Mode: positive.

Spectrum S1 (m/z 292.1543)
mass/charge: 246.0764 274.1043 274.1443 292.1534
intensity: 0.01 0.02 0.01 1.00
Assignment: Tentative composition C16H22NO4+. This scan alone may not settle the call. Eluted at 0.7 min.

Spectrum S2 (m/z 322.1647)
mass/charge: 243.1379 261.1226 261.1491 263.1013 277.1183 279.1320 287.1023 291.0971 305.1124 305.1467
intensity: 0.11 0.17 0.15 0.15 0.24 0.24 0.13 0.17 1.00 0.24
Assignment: Tentative composition C17H24NO5+. This ion alone may not settle the call. Much of the strong signal is not assigned to this ion. Eluted at 0.7 min.

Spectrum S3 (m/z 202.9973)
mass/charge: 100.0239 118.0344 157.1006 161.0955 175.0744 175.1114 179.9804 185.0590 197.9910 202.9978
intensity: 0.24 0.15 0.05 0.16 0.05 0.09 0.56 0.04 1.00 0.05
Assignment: Reads as magnesium adduct ion (MgC4H7N2O4S+). Eluted at 0.8 min.

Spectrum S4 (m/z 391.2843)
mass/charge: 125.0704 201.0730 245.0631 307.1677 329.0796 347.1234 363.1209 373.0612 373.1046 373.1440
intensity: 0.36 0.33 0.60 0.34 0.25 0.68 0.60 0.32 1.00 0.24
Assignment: Tentative composition C24H39O4+. Eluted at 0.8 min.

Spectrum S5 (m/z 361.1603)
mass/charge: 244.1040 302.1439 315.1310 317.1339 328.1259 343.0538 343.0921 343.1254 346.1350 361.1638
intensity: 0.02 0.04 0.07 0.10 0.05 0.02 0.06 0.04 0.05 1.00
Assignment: No confident match or formula. Eluted at 0.9 min.

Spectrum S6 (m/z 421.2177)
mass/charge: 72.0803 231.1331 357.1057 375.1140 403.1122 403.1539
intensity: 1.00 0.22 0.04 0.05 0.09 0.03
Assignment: Low-mass fragments fit 72.0803 C4H10N+. Tentative formulas, best first: C18H33N2O9+ (36% of fragment height). Eluted at 1.0 min.

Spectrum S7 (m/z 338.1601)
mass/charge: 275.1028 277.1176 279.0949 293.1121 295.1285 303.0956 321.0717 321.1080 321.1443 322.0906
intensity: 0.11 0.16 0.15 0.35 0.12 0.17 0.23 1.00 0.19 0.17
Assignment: Likely metal adduct ion. Eluted at 1.1 min.

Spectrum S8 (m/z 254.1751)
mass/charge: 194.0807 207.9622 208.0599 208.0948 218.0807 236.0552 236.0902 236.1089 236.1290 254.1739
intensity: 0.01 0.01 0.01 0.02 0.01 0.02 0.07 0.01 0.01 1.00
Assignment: Tentative composition C14H24NO3+. The call may need more than this one scan. Eluted at 1.3 min.

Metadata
Source given for the study: environmental samples
Mass spectrometer: LTQ Orbitrap Elite
Study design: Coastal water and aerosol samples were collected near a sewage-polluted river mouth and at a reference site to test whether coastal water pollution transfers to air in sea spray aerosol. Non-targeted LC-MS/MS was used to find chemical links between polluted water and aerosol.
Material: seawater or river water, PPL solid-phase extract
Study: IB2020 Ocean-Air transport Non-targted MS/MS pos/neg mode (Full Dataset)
